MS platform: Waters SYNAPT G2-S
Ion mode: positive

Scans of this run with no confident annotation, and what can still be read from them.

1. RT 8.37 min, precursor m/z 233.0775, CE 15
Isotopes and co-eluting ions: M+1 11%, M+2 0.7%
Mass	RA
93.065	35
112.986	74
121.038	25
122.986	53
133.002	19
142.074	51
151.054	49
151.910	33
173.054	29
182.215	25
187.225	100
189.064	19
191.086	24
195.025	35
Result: Neutral losses: C2H4O2 to 173.054.

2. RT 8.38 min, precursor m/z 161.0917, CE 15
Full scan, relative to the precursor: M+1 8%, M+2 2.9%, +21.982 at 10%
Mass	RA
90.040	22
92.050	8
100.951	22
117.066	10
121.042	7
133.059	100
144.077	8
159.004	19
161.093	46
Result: Candidate ion formulas, none certain: C6H13N2O3+, score 0.40. Neutral losses: C2H4 to 133.059.

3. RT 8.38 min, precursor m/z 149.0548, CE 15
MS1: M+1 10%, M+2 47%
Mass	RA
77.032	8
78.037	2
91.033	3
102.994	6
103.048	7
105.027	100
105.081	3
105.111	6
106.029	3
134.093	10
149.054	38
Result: Not annotated.

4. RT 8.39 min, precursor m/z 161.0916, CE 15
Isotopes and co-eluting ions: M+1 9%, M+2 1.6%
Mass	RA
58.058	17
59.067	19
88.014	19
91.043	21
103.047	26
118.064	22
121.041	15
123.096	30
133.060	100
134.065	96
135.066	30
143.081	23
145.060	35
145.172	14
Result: Neutral losses: H2O to 143.081, C2H4 to 133.060.

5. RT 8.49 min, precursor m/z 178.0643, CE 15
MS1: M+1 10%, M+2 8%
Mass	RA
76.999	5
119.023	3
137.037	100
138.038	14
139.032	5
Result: Candidate ion formulas, none certain: C13H8N+, score 0.58. Top candidate: [M+H]+ of C13H7N.

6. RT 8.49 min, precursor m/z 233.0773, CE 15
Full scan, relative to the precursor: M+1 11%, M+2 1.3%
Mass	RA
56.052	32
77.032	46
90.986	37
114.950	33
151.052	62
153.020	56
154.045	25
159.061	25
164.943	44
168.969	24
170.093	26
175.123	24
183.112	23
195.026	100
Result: No annotation.

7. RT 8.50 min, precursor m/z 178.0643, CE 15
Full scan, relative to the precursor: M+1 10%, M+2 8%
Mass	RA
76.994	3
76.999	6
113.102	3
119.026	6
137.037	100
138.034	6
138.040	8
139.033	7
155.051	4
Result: Candidate ion formulas, none certain: C13H8N+, score 0.60. Top candidate: [M+H]+ of C13H7N.

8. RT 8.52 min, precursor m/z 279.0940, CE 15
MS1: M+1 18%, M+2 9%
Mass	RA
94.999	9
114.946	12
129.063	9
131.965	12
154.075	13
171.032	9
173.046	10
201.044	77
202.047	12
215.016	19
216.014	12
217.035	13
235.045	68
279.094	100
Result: [M+H]+ of C18H15OP; best candidate, uncertain: Triphenylphosphine oxide, O=P(c1ccccc1)(c1ccccc1)c1ccccc1.

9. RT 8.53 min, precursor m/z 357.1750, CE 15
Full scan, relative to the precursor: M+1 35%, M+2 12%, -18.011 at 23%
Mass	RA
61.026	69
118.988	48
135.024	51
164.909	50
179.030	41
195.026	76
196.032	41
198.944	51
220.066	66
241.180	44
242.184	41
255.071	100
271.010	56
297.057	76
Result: No confident match or formula.

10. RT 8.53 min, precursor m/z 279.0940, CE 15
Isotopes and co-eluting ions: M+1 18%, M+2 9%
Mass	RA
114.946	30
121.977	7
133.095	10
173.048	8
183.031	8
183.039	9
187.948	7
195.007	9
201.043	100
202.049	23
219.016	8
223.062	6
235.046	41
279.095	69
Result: Ion formula probably C18H16OP+. Some main peaks are unassigned, so the spectrum may be mixed.

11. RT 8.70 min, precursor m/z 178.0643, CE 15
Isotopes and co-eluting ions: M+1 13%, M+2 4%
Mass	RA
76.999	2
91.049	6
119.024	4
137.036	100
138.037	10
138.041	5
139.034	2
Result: Candidate ion formulas, none certain: C5H12N3O2S+, score 0.18.

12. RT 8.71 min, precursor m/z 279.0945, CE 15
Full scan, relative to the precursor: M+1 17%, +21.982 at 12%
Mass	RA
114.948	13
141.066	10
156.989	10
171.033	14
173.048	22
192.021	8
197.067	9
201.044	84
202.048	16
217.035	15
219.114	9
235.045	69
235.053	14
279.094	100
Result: [M+H]+ of C18H15OP; best candidate, uncertain: Triphenylphosphine oxide, O=P(c1ccccc1)(c1ccccc1)c1ccccc1.

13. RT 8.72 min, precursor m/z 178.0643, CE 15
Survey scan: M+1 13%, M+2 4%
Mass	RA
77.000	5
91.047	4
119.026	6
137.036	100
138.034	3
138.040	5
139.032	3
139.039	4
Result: Candidate ion formulas, none certain: C13H8N+, score 0.84. Top candidate: [M+H]+ of C13H7N.

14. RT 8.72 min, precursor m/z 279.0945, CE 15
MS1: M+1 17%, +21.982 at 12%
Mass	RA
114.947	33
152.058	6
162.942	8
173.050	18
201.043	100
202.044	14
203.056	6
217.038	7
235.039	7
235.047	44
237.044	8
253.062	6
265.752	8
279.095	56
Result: [M+H]+ of C18H15OP; best candidate, uncertain: Triphenylphosphine oxide, O=P(c1ccccc1)(c1ccccc1)c1ccccc1. Class: Benzene and substituted derivatives. Confidence 0.62.
Annotated peaks: 201.043: C12H10OP+ (C6H6 lost); 237.044: C15H10OP+ (C3H6 lost); 279.095: C18H16OP+ (precursor)
Structure candidates for C18H15OP [M+H]+, most likely first: Triphenylphosphine oxide, O=P(c1ccccc1)(c1ccccc1)c1ccccc1: 62%; not listed: 38%

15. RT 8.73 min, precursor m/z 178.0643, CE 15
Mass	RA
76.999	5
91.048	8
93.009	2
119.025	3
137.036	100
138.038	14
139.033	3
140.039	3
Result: Candidate ion formulas, none certain: C13H8N+, score 0.57.

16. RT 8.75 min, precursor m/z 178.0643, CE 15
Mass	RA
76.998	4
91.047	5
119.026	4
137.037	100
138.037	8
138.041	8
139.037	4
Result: Candidate ion formulas, none certain: C13H8N+, score 0.75. Top candidate: [M+H]+ of C13H7N.

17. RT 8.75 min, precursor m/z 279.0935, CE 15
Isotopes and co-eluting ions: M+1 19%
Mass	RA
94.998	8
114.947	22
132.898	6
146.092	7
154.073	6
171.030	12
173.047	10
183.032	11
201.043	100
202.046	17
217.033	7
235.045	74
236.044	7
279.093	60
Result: The ion is C18H16OP+. Some main peaks are unassigned, so the spectrum may be mixed.

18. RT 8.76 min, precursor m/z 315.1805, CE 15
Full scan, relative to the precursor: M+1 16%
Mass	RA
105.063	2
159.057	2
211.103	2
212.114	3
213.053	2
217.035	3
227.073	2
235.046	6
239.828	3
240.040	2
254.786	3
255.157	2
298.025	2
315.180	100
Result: Neutral losses: C2H4O2 to 255.157.

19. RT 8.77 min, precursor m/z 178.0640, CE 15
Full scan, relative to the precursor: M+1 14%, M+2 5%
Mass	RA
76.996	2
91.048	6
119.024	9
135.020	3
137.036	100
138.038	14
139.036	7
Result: Candidate ion formulas, none certain: C13H8N+, score 0.77. Top candidate: [M+H]+ of C13H7N.

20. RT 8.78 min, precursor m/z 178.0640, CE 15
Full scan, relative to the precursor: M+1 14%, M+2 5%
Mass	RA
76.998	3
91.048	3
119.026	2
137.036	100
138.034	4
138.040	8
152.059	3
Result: Candidate ion formulas, none certain: C5H12N3O2S+, score 0.48.

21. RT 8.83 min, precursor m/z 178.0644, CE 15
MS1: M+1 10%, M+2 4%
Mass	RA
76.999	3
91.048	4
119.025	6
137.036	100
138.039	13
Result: Candidate ion formulas, none certain: C13H8N+, score 0.75.

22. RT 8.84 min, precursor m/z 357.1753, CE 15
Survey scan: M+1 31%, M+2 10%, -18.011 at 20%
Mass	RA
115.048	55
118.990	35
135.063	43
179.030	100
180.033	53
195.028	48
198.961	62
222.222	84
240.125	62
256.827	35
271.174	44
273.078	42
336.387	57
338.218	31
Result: Neutral losses: C3H2O3 to 271.174.

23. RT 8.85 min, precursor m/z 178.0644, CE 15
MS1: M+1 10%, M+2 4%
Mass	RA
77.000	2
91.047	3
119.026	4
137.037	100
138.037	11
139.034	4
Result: Candidate ion formulas, none certain: C13H8N+, score 0.85. Top candidate: [M+H]+ of C13H7N.

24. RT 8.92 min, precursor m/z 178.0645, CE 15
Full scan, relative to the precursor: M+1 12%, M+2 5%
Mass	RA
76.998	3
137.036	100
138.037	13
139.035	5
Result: Candidate ion formulas, none certain: C13H8N+, score 0.89. Top candidate: [M+H]+ of C13H7N.

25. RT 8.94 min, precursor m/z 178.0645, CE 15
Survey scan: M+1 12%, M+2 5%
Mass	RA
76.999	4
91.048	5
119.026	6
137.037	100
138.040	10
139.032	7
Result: Candidate ion formulas, none certain: C13H8N+, score 0.80. Top candidate: [M+H]+ of C13H7N.

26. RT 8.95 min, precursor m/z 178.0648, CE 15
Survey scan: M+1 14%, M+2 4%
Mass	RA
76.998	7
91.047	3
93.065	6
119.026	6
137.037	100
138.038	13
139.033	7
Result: Candidate ion formulas, none certain: C13H8N+, score 0.61.

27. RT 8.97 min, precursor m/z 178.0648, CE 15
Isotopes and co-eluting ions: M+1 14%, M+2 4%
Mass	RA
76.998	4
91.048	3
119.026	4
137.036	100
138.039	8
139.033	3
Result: Candidate ion formulas, none certain: C13H8N+, score 0.84. Top candidate: [M+H]+ of C13H7N.

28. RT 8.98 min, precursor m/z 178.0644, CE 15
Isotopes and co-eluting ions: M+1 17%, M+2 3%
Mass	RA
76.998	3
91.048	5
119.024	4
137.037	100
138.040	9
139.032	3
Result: Candidate ion formulas, none certain: C13H8N+, score 0.88. Top candidate: [M+H]+ of C13H7N.

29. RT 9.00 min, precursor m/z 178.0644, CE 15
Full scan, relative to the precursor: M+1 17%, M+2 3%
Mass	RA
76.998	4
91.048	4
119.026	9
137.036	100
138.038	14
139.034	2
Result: Candidate ion formulas, none certain: C13H8N+, score 0.76. Top candidate: [M+H]+ of C13H7N.
